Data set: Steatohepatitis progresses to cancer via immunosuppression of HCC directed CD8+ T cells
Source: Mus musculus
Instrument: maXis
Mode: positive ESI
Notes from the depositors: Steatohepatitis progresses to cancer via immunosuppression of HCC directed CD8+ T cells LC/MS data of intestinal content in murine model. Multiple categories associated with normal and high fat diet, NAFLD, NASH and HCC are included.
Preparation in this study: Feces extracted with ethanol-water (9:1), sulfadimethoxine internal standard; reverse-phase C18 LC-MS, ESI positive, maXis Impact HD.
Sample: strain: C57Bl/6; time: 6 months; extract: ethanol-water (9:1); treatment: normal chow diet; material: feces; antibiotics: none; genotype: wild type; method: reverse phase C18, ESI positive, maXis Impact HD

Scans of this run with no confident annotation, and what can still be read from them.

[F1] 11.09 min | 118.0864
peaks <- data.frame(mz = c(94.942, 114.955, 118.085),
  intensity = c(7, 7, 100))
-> Ion formula C5H12NO2+; adduct and structure open. This scan alone may not settle the call.

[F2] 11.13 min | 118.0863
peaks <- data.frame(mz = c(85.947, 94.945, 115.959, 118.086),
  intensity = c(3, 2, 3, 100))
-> Ion formula C5H12NO2+; adduct and structure open. This scan alone may not settle the call.

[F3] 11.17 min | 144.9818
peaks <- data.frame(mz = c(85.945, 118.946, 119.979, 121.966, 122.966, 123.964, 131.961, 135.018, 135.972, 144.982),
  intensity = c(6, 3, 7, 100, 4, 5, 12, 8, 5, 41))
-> Reads as inorganic or metal-containing ion. (p = 0.80)

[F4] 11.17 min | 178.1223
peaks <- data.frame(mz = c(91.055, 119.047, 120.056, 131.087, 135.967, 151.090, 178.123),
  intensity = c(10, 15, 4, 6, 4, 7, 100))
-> Ion formula C11H16NO+; adduct and structure open.

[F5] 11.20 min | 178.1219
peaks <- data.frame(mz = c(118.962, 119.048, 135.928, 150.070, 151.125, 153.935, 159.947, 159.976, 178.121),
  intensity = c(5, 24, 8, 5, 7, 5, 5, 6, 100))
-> Tentative composition C11H16NO+.

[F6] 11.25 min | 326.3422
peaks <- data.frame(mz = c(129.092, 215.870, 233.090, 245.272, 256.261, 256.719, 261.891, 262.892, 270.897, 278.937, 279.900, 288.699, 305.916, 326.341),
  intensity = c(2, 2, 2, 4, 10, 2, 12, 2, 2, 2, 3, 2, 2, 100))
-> Tentative composition C21H44NO+. This scan alone may not settle the call.

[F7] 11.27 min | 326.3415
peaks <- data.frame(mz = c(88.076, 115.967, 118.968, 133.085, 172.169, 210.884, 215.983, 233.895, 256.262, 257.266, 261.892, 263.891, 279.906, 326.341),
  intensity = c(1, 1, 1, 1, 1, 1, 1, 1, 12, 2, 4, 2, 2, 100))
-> C21H44NO+; most likely C21H43NO as [M+H]+. No structure assigned. (p = 0.75).
Annotated peaks: 88.076 = C4H10NO+; 172.169 = C10H22NO+; 256.262 = C16H34NO+; 326.341 = precursor

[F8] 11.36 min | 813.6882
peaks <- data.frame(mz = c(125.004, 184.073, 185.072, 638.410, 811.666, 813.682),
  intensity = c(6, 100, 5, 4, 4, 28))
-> Probably SM 42:2;O2, C47H93N2O6P, as [M+H]+. (p = 0.89).
Annotated peaks: 184.073 = C5H15NO4P+; 813.682 = precursor

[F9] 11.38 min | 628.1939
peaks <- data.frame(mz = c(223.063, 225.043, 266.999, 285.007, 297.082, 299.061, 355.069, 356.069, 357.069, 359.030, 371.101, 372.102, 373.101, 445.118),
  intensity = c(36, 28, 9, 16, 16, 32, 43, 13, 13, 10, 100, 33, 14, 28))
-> Reads as siloxane background ion. (p = 0.95)

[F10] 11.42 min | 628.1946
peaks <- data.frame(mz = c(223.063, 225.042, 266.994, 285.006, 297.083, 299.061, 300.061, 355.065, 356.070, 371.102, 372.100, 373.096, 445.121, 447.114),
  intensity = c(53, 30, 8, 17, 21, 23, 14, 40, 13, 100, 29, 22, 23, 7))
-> Reads as siloxane background ion. (p = 0.95)

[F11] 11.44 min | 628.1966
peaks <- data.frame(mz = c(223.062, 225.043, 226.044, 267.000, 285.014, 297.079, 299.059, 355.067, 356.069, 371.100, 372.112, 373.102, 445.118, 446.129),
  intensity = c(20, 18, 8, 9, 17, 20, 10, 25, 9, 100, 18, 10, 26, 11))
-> Reads as siloxane background ion. This scan alone may not settle the call. (p = 0.93)

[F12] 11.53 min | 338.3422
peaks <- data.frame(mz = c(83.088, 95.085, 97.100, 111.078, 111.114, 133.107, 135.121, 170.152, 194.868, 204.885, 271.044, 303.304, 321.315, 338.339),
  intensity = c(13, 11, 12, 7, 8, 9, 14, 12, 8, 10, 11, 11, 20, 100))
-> Tentative composition C22H44NO+.

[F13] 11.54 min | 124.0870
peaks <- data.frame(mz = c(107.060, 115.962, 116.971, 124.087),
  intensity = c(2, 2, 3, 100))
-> Tentative composition C6H10N3+.

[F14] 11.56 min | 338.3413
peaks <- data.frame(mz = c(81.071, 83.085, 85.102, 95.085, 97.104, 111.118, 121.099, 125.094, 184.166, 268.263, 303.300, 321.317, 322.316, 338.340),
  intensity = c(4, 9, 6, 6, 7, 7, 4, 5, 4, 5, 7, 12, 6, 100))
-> Ion formula C22H44NO+; adduct and structure open.

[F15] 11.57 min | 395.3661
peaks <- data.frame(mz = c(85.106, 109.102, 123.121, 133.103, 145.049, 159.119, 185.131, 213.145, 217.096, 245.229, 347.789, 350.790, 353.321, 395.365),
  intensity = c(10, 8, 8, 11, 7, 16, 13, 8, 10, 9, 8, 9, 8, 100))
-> Tentative composition C29H47+. This scan alone may not settle the call.
